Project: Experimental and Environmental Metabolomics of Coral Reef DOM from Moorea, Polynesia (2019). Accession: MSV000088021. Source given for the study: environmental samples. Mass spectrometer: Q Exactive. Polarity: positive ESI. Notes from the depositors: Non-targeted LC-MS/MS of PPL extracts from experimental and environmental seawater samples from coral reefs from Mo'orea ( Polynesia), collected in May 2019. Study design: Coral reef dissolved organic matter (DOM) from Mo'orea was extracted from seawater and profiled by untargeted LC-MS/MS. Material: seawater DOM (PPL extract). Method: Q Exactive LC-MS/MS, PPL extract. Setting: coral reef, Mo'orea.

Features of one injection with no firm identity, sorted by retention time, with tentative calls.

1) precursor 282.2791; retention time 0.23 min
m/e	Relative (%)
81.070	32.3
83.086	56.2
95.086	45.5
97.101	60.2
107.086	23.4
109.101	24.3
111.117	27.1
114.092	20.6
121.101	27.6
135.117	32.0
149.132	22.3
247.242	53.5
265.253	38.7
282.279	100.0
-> A weak lead: FA 18:1 amide, C18H35NO, [M+H]+.
Peaks: 282.279 C18H36NO+ (precursor); 265.253 C18H33O+ loss of NH3; 247.242 C18H31+ loss of H2O + NH3; 149.132 C11H17+; 135.117 C10H15+; 121.101 C9H13+; 114.092 C6H12NO+; 111.117 C8H15+; 109.101 C8H13+; 107.086 C8H11+; 97.101 C7H13+; 95.086 C7H11+; 83.086 C6H11+; 81.070 C6H9+

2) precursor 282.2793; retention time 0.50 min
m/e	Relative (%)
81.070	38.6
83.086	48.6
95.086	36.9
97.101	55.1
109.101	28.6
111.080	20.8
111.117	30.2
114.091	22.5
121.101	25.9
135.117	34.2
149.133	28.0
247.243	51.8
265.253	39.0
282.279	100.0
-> A weak lead: FA 18:1 amide, C18H35NO, [M+H]+.
Peaks: 282.279 C18H36NO+ (precursor); 265.253 C18H33O+ loss of NH3; 247.243 C18H31+ loss of H2O + NH3; 149.133 C11H17+; 135.117 C10H15+; 121.101 C9H13+; 114.091 C6H12NO+; 111.117 C8H15+; 111.080 C7H11O+; 109.101 C8H13+; 97.101 C7H13+; 95.086 C7H11+; 83.086 C6H11+; 81.070 C6H9+

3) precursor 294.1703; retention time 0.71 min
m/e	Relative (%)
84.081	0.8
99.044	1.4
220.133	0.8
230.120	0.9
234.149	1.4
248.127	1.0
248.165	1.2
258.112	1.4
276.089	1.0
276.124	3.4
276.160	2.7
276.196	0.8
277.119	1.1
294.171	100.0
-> The ion is C16H24NO4+. This scan alone may not settle the call.
Peaks: 294.171 C16H24NO4+ (precursor); 276.160 C16H22NO3+ loss of H2O; 248.165 C15H22NO2+ loss of CH2O2; 234.149 C14H20NO2+ loss of C2H4O2; 220.133 C13H18NO2+ loss of C3H6O2; 99.044 C5H7O2+; 84.081 C5H10N+

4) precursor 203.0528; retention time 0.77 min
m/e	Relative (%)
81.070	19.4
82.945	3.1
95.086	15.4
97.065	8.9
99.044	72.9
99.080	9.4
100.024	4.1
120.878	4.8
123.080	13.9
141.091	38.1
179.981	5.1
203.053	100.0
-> Best ion formula, uncertain: C6H12NaO6+. This scan alone may not settle the call.
Peaks: 203.053 C6H12NaO6+ (precursor); 99.044 C5H7O2+

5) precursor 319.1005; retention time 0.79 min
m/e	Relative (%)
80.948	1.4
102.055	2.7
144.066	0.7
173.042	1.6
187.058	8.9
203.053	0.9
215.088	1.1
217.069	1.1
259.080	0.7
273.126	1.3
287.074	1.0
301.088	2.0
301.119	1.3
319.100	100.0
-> Ion C11H20NaO9+, likely [M+Na]+ of C11H20O9; structure open.
Peaks: 319.100 C11H20NaO9+ (precursor); 287.074 C10H16NaO8+ loss of CH4O; 259.080 C9H16NaO7+ loss of C2H4O2; 217.069 C7H14NaO6+; 215.088 C8H16NaO5+; 203.053 C6H12NaO6+; 187.058 C6H12NaO5+; 173.042 C5H10NaO5+

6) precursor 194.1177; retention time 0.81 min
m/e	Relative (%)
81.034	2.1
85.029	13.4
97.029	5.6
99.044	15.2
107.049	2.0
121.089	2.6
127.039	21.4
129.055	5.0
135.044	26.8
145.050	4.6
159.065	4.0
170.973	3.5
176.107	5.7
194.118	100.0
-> Precursor loses H2O to 176.107, C3H9N to 135.044. By mass alone: 107.049 C7H7O+, 99.044 C5H7O2+, 97.029 C5H5O2+, 85.029 C4H5O2+, 81.034 C5H5O+.

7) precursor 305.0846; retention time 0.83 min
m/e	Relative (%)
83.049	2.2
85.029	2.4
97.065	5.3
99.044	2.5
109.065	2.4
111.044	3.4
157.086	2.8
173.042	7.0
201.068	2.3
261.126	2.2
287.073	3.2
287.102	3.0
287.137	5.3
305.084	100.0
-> Ion C10H18NaO9+, likely [M+Na]+ of C10H18O9; structure open. This ion alone may not settle the call.
Peaks: 305.084 C10H18NaO9+ (precursor); 173.042 C5H10NaO5+; 157.086 C8H13O3+; 111.044 C6H7O2+; 109.065 C7H9O+; 99.044 C5H7O2+; 97.065 C6H9O+; 85.029 C4H5O2+; 83.049 C5H7O+

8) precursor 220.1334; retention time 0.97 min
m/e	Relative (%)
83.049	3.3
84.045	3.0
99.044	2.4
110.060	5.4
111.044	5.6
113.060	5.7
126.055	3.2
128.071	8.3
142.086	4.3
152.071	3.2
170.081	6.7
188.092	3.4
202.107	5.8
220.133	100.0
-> Ion C13H18NO2+, likely [M+H]+ of C13H17NO2; structure open.
Peaks: 220.133 C13H18NO2+ (precursor); 152.071 C8H10NO2+ loss of C5H8; 142.086 C7H12NO2+ loss of C6H6; 128.071 C6H10NO2+ loss of C7H8; 126.055 C6H8NO2+ loss of C7H10; 113.060 C6H9O2+; 111.044 C6H7O2+; 110.060 C6H8NO+; 99.044 C5H7O2+; 84.045 C4H6NO+; 83.049 C5H7O+
